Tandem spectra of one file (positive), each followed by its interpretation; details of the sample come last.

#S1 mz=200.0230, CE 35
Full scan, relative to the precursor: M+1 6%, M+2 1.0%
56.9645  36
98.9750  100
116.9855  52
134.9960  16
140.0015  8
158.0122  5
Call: Reads as inorganic or metal-containing ion. Confidence 0.80. Elutes at 585 s.

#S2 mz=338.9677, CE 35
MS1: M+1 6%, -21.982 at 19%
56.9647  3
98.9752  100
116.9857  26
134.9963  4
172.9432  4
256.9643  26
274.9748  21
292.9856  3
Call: Reads as inorganic or metal-containing ion. Confidence 0.80. Elutes at 584 s.

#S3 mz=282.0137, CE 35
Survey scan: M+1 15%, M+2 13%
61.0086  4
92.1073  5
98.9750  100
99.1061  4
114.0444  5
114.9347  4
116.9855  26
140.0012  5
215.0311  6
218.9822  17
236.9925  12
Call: Reads as inorganic or metal-containing ion. Confidence 0.80. Elutes at 584 s.

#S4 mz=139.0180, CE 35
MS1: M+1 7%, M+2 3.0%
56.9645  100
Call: Reads as inorganic or metal-containing ion. Confidence 0.65. Elutes at 584 s.

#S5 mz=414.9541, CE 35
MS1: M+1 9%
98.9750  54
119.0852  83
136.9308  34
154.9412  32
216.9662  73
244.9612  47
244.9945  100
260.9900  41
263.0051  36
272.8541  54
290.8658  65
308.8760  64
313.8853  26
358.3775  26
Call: Reads as inorganic or metal-containing ion. A better scan would help confirm this. Confidence 0.78. Elutes at 584 s.

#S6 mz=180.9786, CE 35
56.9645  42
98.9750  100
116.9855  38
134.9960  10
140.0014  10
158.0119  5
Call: Reads as inorganic or metal-containing ion. Confidence 0.80. The spectrum may be mixed. Elutes at 584 s.

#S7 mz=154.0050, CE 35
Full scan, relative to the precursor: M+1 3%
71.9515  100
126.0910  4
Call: Reads as inorganic or metal-containing ion. Confidence 0.80. Elutes at 584 s.

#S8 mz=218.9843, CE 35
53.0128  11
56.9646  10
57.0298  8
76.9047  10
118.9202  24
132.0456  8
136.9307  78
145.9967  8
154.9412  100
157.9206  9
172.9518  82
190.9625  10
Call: Reads as inorganic or metal-containing ion. Confidence 0.80. Elutes at 584 s.

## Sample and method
Organism: Homo sapiens
Acquired on: Thermo Orbitrap Fusion Lumos Tribrid
This injection: treatment: CD19 CAR T cell therapy; material: bone marrow serum; method: HILIC positive; time: day 28 after CAR T infusion; clinical group: leukemia, short-term responder to CD19 CAR T therapy; sample source: Bone marrow serum
Title: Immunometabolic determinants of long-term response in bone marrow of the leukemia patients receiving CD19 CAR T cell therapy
